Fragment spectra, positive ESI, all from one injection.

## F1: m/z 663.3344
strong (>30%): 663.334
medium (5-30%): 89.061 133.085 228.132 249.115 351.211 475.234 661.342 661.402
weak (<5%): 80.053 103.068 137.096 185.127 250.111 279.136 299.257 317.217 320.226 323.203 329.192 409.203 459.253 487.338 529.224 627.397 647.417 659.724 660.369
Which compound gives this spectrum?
Ion formula probably C33H52NaO12+. Retention 5.4 min.

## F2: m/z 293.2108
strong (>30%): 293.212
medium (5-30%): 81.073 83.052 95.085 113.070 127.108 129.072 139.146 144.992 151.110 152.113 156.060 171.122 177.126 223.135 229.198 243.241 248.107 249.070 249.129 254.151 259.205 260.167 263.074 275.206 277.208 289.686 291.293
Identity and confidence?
The ion is C18H29O3+. A better scan would help confirm this. Retention 5.4 min.

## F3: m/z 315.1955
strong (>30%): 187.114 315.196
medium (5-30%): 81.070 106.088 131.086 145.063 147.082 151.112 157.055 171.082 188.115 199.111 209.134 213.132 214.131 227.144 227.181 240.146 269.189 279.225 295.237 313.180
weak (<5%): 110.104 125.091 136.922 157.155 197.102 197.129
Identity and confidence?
The ion is C20H27O3+. Retention 5.4 min.

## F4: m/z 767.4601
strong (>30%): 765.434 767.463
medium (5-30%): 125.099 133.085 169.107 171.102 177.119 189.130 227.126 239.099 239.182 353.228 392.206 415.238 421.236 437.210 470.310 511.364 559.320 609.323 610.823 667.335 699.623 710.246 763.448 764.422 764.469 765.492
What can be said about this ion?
Small ions: 171.102 C9H15O3+, 169.107 C7H13N4O+. No formula scored well. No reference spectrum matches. Retention 5.5 min.

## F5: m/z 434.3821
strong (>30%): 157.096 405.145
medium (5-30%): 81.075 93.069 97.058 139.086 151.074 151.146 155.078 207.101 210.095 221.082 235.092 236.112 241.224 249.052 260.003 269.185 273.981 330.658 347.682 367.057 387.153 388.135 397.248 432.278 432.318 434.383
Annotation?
Small ions: 139.086 C7H11N2O+, 93.069 C7H9+. No formula scored well. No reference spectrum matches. Retention 5.5 min.

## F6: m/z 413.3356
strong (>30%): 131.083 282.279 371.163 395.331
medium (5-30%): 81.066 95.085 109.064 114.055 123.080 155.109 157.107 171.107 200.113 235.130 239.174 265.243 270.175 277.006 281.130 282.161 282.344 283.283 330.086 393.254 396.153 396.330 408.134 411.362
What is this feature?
Ion formula probably C23H45N2O4+. A better scan would help confirm this. Retention 5.6 min.

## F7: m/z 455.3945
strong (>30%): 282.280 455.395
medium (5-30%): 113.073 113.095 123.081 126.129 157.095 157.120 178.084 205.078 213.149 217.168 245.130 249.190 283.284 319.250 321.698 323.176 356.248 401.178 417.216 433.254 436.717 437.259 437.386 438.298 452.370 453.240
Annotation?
Small ions: 123.081 C8H11O+. Candidate ion formulas, none certain: C25H51N4O3+ (41% of fragment height). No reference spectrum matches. Retention 5.6 min.

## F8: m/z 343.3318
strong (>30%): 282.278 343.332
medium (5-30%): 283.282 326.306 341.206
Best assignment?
Ion C20H43N2O2+, likely [M+H]+ of C20H42N2O2; structure open. A better scan would help confirm this. Retention 5.6 min.
Fragment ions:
  282.278 C18H36NO+
  326.306 C20H40NO2+
  343.332 C20H43N2O2+ precursor

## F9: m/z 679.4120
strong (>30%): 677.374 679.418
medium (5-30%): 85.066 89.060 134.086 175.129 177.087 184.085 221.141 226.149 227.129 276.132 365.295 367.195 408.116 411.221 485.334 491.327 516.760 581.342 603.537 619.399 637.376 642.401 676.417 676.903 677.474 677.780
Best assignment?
Small ions: 89.060 C4H9O2+. Possible markers: 89.060 (polyethylene glycol unit). No formula scored well. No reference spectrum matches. Retention 5.6 min.

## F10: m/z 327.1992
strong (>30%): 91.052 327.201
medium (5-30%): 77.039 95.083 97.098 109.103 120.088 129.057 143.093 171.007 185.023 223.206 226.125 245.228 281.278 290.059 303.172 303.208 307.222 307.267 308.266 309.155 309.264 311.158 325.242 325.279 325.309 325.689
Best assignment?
Small ions: 77.039 C6H5+. No formula scored well. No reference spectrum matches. Retention 5.7 min.

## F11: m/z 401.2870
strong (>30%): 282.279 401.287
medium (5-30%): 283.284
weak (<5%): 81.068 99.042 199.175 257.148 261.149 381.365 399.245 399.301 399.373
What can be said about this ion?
The ion is C20H42NaO6+. This ion alone may not settle the call. Retention 5.7 min.

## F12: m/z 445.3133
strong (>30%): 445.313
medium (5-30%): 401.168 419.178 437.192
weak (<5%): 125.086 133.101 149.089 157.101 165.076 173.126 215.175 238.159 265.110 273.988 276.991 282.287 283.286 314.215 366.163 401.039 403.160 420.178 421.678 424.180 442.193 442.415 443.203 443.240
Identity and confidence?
The ion is C22H46NaO7+. This ion alone may not settle the call. Retention 5.7 min.

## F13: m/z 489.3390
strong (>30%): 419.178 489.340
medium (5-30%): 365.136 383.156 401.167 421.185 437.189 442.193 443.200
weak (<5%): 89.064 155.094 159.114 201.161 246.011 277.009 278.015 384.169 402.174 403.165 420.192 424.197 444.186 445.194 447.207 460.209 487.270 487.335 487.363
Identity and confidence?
Ion formula probably C24H50NaO8+. This ion alone may not settle the call. Some main peaks are unassigned, so the spectrum may be mixed. Retention 5.7 min.

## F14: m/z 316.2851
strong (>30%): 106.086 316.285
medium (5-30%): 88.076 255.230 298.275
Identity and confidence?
Ion C18H38NO3+, likely [M+H]+ of C18H37NO3; structure open. A better scan would help confirm this. Retention 5.8 min.
Fragment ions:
  88.076 C4H10NO+
  106.086 C4H12NO2+
  316.285 C18H38NO3+ precursor
Chance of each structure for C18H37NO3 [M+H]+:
  N,N-bis(2-hydroxyethyl)tetradecanamide, CCCCCCCCCCCCCC(=O)N(CCO)CCO: 17%
  not listed: 83%

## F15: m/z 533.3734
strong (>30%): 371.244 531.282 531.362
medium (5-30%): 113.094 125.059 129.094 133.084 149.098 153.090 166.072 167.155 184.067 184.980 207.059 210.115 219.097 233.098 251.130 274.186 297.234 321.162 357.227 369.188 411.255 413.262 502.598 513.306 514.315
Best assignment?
Small ions: 167.155 C10H19N2+. No formula scored well. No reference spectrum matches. Retention 5.8 min.

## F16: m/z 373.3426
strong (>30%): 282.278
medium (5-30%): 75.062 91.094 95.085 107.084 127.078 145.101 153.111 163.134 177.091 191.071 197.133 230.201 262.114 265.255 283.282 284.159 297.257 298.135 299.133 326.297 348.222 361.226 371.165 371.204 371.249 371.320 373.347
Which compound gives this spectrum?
Ion formula probably C21H45N2O3+. Retention 5.8 min.

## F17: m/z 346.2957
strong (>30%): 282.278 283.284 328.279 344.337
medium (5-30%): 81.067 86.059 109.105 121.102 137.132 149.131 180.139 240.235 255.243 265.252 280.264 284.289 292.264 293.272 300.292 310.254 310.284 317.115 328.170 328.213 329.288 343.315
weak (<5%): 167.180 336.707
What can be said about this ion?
Ion formula probably C19H40NO4+. Retention 5.8 min.

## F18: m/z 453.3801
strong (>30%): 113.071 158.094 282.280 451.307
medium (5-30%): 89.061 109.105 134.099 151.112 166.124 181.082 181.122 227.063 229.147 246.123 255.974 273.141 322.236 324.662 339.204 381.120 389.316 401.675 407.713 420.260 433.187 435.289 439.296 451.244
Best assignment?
Small ions: 151.112 C10H15O+, 113.071 C5H9N2O+. No formula scored well. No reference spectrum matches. Retention 5.8 min.

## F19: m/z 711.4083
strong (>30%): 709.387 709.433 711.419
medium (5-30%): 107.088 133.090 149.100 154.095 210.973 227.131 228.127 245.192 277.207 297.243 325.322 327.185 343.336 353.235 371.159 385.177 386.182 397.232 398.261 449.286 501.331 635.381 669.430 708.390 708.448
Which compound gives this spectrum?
Ion formula probably C39H60NaO10+. This ion alone may not settle the call. Retention 5.8 min.
